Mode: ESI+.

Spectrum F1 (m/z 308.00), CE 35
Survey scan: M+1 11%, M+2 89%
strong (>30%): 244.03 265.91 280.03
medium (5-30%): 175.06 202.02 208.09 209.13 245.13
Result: Reads as inorganic or metal-containing ion. This scan alone may not settle the call. RT 1.1 min.

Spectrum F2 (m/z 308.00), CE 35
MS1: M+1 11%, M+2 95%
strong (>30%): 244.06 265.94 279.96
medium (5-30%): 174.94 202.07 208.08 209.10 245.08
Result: Reads as inorganic or metal-containing ion. This scan alone may not settle the call. RT 1.1 min.

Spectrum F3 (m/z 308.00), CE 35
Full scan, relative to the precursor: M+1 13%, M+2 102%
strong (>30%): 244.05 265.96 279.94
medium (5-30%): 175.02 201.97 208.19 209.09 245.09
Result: Reads as inorganic or metal-containing ion. This scan alone may not settle the call. RT 1.1 min.

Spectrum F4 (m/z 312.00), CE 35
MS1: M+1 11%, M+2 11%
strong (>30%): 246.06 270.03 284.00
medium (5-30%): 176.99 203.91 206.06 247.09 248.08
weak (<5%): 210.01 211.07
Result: Reads as inorganic or metal-containing ion. This scan alone may not settle the call. RT 1.2 min.

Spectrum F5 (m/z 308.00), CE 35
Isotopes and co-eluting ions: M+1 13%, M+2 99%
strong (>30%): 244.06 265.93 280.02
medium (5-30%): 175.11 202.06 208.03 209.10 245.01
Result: Reads as inorganic or metal-containing ion. This scan alone may not settle the call. RT 1.2 min.

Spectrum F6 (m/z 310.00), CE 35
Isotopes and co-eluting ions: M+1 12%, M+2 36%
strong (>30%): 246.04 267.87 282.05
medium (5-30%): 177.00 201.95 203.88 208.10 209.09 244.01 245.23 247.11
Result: Reads as inorganic or metal-containing ion. This scan alone may not settle the call. RT 1.2 min.

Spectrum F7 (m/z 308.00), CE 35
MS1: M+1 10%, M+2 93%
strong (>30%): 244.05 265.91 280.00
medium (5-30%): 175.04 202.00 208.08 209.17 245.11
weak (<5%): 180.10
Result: Reads as inorganic or metal-containing ion. This scan alone may not settle the call. RT 1.2 min.

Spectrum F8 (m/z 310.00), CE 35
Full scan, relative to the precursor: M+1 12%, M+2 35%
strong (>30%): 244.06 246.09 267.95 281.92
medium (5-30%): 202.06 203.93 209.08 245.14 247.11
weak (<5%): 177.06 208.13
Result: Reads as inorganic or metal-containing ion. This scan alone may not settle the call. RT 1.2 min.

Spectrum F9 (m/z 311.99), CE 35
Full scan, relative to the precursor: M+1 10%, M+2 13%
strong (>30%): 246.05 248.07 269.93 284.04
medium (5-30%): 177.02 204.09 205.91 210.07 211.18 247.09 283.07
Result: Reads as inorganic or metal-containing ion. This scan alone may not settle the call. RT 1.2 min.

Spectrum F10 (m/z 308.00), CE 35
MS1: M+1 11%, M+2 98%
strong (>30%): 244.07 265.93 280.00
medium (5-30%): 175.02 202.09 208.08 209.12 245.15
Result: Reads as inorganic or metal-containing ion. This scan alone may not settle the call. RT 1.2 min.

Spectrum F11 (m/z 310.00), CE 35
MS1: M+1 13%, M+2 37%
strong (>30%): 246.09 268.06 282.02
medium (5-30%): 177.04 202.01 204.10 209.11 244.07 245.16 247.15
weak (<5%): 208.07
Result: Reads as inorganic or metal-containing ion. This scan alone may not settle the call. RT 1.2 min.

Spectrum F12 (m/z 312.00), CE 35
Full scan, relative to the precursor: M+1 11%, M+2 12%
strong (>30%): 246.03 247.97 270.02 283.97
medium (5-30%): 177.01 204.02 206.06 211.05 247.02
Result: Reads as inorganic or metal-containing ion. This scan alone may not settle the call. RT 1.3 min.

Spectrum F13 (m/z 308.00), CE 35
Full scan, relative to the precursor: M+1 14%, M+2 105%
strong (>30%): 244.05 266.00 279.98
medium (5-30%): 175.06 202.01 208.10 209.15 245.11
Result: Reads as inorganic or metal-containing ion. This scan alone may not settle the call. RT 1.3 min.

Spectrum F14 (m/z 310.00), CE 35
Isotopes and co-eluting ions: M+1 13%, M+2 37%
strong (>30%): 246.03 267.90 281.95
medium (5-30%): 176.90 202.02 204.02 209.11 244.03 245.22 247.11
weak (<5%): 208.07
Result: Reads as inorganic or metal-containing ion. This scan alone may not settle the call. RT 1.3 min.

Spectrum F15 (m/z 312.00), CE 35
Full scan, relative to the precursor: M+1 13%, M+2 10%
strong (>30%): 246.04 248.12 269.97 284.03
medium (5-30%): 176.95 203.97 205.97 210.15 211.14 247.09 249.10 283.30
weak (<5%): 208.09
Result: Reads as inorganic or metal-containing ion. This scan alone may not settle the call. RT 1.3 min.

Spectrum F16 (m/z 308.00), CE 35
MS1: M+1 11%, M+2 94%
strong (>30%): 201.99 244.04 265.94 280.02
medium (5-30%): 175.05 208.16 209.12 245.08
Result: Reads as inorganic or metal-containing ion. This scan alone may not settle the call. RT 1.3 min.

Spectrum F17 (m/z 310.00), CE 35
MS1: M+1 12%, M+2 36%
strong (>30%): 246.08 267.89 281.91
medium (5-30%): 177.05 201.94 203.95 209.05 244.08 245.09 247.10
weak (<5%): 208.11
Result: Reads as inorganic or metal-containing ion. This scan alone may not settle the call. RT 1.3 min.

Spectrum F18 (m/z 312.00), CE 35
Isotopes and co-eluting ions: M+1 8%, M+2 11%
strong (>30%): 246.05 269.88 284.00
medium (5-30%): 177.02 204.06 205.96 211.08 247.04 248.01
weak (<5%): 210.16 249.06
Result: Reads as inorganic or metal-containing ion. This scan alone may not settle the call. RT 1.3 min.

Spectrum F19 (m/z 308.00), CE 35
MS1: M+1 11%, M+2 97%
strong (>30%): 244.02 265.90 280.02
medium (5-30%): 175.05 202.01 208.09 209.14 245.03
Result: Reads as inorganic or metal-containing ion. This scan alone may not settle the call. RT 1.3 min.

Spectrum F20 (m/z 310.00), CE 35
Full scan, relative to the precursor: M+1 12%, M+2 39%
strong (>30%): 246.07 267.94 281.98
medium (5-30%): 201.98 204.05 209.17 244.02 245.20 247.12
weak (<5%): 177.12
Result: Reads as inorganic or metal-containing ion. This scan alone may not settle the call. RT 1.3 min.

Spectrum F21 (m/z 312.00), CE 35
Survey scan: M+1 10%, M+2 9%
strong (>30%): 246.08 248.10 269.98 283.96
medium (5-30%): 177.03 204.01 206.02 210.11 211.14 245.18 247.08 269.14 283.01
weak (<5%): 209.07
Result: Reads as inorganic or metal-containing ion. This scan alone may not settle the call. RT 1.3 min.

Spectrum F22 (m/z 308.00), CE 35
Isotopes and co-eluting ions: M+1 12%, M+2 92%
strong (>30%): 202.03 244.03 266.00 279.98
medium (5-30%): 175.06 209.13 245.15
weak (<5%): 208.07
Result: Reads as inorganic or metal-containing ion. This scan alone may not settle the call. RT 1.3 min.

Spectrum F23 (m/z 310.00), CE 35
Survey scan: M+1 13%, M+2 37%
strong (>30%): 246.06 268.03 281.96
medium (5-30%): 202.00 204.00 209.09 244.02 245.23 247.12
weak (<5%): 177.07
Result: Reads as inorganic or metal-containing ion. This scan alone may not settle the call. RT 1.3 min.

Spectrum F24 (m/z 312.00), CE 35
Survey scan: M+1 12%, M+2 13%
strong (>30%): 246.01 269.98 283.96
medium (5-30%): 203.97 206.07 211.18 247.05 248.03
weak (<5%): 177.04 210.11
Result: Reads as inorganic or metal-containing ion. This scan alone may not settle the call. RT 1.4 min.

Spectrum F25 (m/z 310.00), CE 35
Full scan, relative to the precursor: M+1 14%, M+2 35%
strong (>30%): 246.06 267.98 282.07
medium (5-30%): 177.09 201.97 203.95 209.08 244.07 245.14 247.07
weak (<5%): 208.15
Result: Reads as inorganic or metal-containing ion. This scan alone may not settle the call. RT 1.4 min.

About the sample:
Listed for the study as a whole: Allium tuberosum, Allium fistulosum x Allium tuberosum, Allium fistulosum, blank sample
Instrument: LTQ-FT (Thermo Fisher Scientific)
Run details: tissue: leaf; organism: Allium tuberosum; cultivar: Kinumidori
Data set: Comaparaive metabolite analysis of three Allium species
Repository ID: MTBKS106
